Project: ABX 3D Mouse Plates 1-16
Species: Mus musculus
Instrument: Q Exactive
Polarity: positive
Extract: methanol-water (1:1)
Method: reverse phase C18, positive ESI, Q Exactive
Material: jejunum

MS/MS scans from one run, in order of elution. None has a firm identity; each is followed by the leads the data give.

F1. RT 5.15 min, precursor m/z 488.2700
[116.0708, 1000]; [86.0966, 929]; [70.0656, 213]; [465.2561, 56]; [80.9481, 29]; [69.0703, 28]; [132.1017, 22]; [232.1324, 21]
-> Low-mass fragments fit 116.0708 C5H10NO2+, 86.0966 C5H12N+, 70.0656 C4H8N+. Often a marker: 86.0966 (leucine or isoleucine immonium), 70.0656 (proline immonium); isomers are possible. Formula: undetermined. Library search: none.

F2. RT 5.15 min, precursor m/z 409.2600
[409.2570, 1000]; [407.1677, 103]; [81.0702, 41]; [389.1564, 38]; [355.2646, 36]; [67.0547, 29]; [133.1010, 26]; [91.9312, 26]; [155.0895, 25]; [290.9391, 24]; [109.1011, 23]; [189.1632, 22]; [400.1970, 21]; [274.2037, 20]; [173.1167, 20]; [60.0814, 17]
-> Low-mass fragments fit 133.1010 C10H13+, 109.1011 C8H13+, 81.0702 C6H9+, 67.0547 C5H7+, 60.0814 C3H10N+. Formula: undetermined. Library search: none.

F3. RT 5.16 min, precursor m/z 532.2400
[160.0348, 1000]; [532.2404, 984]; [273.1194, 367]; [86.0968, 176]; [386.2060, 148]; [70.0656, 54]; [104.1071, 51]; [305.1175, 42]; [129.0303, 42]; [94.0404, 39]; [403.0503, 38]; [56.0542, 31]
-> Low-mass fragments fit 104.1071 C5H14NO+, 86.0968 C5H12N+, 70.0656 C4H8N+. Often a marker: 86.0968 (leucine or isoleucine immonium); isomers are possible. Formula: undetermined. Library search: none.

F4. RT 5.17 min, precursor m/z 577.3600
[188.0710, 1000] [C11H10NO2+]; [337.2528, 463]; [205.0979, 435] [C11H13N2O2+]; [541.3441, 301]; [86.0967, 207] [C5H12N+]; [159.0922, 177] [C10H11N2+]; [209.1321, 158] [C16H17+]; [319.2433, 145]; [146.0603, 74] [C9H8NO+]; [129.1025, 56]; [213.1645, 54] [C16H21+]; [227.1439, 49] [C16H19O+]; [505.3329, 48]; [189.0744, 48]; [283.1208, 48] [C13H20N2O3P+]; [130.0650, 47] [C9H8N+]; [295.2068, 46] [C21H27O+]; [145.1013, 46] [C11H13+]; [70.0655, 40]; [227.1790, 40]; [81.0701, 39]; [104.0534, 38]; [237.1636, 37]; [201.0022, 34]; [288.6855, 34]; [57.0252, 33]; [157.1017, 33]; [166.8775, 33]
-> A weak lead: PC 20:3, C28H50NO8P, [M+NH4]+. This ion alone may not settle the call. (p = 0.57)

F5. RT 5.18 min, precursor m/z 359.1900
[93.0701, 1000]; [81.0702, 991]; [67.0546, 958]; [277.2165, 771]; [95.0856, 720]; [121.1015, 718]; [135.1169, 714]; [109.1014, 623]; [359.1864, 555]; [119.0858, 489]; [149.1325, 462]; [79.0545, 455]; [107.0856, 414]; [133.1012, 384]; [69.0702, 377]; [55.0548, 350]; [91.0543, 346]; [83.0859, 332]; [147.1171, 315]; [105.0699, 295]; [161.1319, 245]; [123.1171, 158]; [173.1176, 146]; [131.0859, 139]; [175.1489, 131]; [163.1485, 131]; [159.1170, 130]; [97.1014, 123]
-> Low-mass fragments fit 173.1176 C9H17O3+, 163.1485 C12H19+, 159.1170 C12H15+, 149.1325 C11H17+, 147.1171 C11H15+, 135.1169 C10H15+, 133.1012 C10H13+, 131.0859 C10H11+, 123.1171 C9H15+, 121.1015 C9H13+, 119.0858 C9H11+, 109.1014 C8H13+, 107.0856 C8H11+, 105.0699 C8H9+, 97.1014 C7H13+, 95.0856 C7H11+, 93.0701 C7H9+, 91.0543 C7H7+, 83.0859 C6H11+, 81.0702 C6H9+, 79.0545 C6H7+, 69.0702 C5H9+, 67.0546 C5H7+, 55.0548 C4H7+. Often a marker: 91.0543 (benzyl or tropylium); isomers are possible. Formula candidates: C19H27N4OS+ (91% of fragment height); C14H31O10+ (91% of fragment height). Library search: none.

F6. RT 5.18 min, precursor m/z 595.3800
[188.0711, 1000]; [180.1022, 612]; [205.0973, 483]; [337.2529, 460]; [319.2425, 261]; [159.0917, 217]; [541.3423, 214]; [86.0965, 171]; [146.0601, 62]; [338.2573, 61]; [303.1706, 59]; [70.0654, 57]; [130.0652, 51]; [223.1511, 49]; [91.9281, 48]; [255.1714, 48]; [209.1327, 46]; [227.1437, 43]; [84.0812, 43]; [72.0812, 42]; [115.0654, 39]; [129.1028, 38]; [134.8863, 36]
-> Low-mass fragments fit 159.0917 C10H11N2+, 130.0652 C9H8N+, 86.0965 C5H12N+, 70.0654 C4H8N+. Often a marker: 159.0917 (tryptophan immonium), 86.0965 (leucine or isoleucine immonium); isomers are possible. Formula: undetermined. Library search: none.

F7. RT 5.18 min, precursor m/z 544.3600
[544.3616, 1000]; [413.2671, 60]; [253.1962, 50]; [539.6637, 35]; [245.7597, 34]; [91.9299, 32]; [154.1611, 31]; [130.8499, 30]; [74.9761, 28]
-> Tentative composition C30H51NNaO6+. A better scan would help confirm this.

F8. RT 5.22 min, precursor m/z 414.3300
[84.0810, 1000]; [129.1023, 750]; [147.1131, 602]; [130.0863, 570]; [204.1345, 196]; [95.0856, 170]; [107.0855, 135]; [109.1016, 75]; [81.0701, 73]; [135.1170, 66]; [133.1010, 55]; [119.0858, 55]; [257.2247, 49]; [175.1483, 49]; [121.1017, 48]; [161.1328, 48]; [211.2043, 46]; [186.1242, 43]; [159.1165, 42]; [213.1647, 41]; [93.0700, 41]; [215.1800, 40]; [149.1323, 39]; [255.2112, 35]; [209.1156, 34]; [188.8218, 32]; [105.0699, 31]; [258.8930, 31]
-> Low-mass fragments fit 147.1131 C6H15N2O2+, 135.1170 C10H15+, 133.1010 C10H13+, 130.0863 C6H12NO2+, 119.0858 C9H11+, 109.1016 C8H13+, 107.0855 C8H11+, 95.0856 C7H11+, 84.0810 C5H10N+, 81.0701 C6H9+. Often a marker: 84.0810 (lysine or pipecolate immonium); isomers are possible. Formula: undetermined. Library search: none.

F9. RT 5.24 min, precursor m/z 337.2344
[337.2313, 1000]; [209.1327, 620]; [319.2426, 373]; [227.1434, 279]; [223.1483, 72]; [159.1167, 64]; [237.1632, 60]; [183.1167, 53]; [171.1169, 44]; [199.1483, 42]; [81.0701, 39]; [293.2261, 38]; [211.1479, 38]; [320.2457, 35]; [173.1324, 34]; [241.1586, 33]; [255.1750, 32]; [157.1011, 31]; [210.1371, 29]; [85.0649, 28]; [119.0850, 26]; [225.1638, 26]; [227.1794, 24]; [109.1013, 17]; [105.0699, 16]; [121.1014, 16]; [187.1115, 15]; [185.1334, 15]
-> Low-mass fragments fit 81.0701 C6H9+. Formula: undetermined. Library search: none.

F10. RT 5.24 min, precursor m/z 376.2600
[376.2600, 1000] [precursor]; [302.1869, 154] [C17H24N3O2+ loss of C4H10O]; [57.0704, 112] [C4H9+ from *C(C)(C)C]; [357.2704, 88]; [293.1854, 75] [C16H25N2O3+ loss of C5H9N]; [209.1286, 66] [C11H17N2O2+]; [292.2018, 50] [C16H26N3O2+ from *Nc1cc(NC(=O)C(C)(C)C)cc(NC(=O)C(C)(C)C)c1]; [275.1755, 33] [C16H23N2O2+ from *c1cc(NC(=O)C(C)(C)C)cc(NC(=O)C(C)(C)C)c1]; [151.0760, 14] [C9H11O2+]; [337.2380, 10]; [303.1878, 9]; [146.1038, 9]; [219.1129, 8] [C12H15N2O2+]; [208.1465, 8]; [218.1298, 7] [C12H16N3O+]; [329.8454, 7]; [343.2231, 7]; [360.9900, 6]; [245.8695, 6]; [145.1017, 6]; [141.1170, 6]; [287.2802, 6]; [73.9239, 5]; [126.0551, 5]; [77.9575, 5]
-> Likely CC(C)(C)C(=O)Nc1cc(NC(=O)C(C)(C)C)cc(NC(=O)C(C)(C)C)c1 (C21H33N3O3, [M+H]+). (p = 0.72).
Ranked candidates for C21H33N3O3 [M+H]+: CC(C)(C)C(=O)Nc1cc(NC(=O)C(C)(C)C)cc(NC(=O)C(C)(C)C)c1, p=0.72; none of these, p=0.28

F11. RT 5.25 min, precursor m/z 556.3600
[166.0865, 1000] [C9H12NO2+]; [120.0810, 724] [C8H10N+]; [337.2537, 333] [C24H33O+]; [502.3326, 331] [C33H44NO3+ loss of 3 H2O]; [319.2414, 212] [C24H31+]; [209.1320, 200] [C16H17+]; [86.0966, 145] [C5H12N+]; [248.1283, 117] [C14H18NO3+]; [72.0811, 113] [C4H10N+]; [227.1436, 109] [C16H19O+]; [227.1794, 102] [C17H23+]; [159.1169, 47] [C12H15+]; [107.0858, 47] [C8H11+]; [503.3343, 46]; [213.1645, 46] [C16H21+]; [225.1635, 45] [C17H21+]; [70.0653, 39]; [133.1012, 37]; [211.1472, 36]; [119.0854, 35]; [84.0807, 34]; [229.1591, 34]; [95.0861, 32]; [255.1748, 31]; [404.2292, 31]; [223.1484, 30]; [241.1943, 30]; [149.0595, 29]
-> [M+H]+ of C33H49NO6; best candidate, uncertain: Phe-CA, CC(CCC(=O)NC(Cc1ccccc1)C(=O)O)C1CCC2C3C(O)CC4CC(O)CCC4(C)C3CC(O)C12C. (p = 0.52).
Ranked candidates for C33H49NO6 [M+H]+: Phe-CA, CC(CCC(=O)NC(Cc1ccccc1)C(=O)O)C1CCC2C3C(O)CC4CC(O)CCC4(C)C3CC(O)C12C, p=0.52; none of these, p=0.48

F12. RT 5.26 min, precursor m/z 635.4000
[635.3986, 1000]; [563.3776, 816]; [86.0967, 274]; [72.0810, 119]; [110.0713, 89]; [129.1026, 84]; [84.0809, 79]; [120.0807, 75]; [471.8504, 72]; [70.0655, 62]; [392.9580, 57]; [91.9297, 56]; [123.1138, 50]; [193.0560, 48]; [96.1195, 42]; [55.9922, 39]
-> Low-mass fragments fit 120.0807 C8H10N+, 110.0713 C5H8N3+, 86.0967 C5H12N+, 84.0809 C5H10N+, 72.0810 C4H10N+, 70.0655 C4H8N+. Often a marker: 86.0967 (leucine or isoleucine immonium); isomers are possible. Formula: undetermined. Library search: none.

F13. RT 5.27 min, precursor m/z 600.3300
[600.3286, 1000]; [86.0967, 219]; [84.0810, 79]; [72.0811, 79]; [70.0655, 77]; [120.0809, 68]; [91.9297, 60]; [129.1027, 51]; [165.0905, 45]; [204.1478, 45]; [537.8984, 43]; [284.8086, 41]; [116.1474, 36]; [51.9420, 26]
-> Low-mass fragments fit 120.0809 C8H10N+, 86.0967 C5H12N+, 84.0810 C5H10N+, 72.0811 C4H10N+, 70.0655 C4H8N+. Often a marker: 120.0809 (phenylalanine immonium), 86.0967 (leucine or isoleucine immonium), 84.0810 (lysine or pipecolate immonium); isomers are possible. Formula: undetermined. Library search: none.

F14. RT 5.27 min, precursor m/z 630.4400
[59.0496, 1000] [C3H7O+]; [131.0705, 986] [C6H11O3+]; [86.0968, 189]; [103.0755, 161] [C5H11O2+]; [72.0812, 127]; [70.0656, 54]; [110.0714, 50]; [117.0909, 45] [C6H13O2+]; [129.1025, 43]; [84.0445, 40]; [120.0807, 39]; [56.0501, 31]; [119.0414, 28]; [75.0185, 25]; [72.9841, 24]; [68.9686, 24]
-> Tentative composition C30H64NO12+. (p = 0.57).
Ranked candidates for C30H60O12 [M+NH4]+: CC(O)COC(C)COC(C)COC(C)COC(C)COC(C)COC(C)COC(C)COC(C)COC(C)C(=O)O (in silico), p=0.07; CC(O)COC(C)COC(C)COC(C)COC(C)COC(C)COC(C)COC(C)COC(C)COCCC(=O)O, p=0.04; none of these, p=0.89

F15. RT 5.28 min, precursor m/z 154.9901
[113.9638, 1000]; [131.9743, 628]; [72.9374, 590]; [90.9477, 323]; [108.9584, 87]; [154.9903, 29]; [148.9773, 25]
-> Reads as inorganic or metal-containing ion. (p = 0.80)
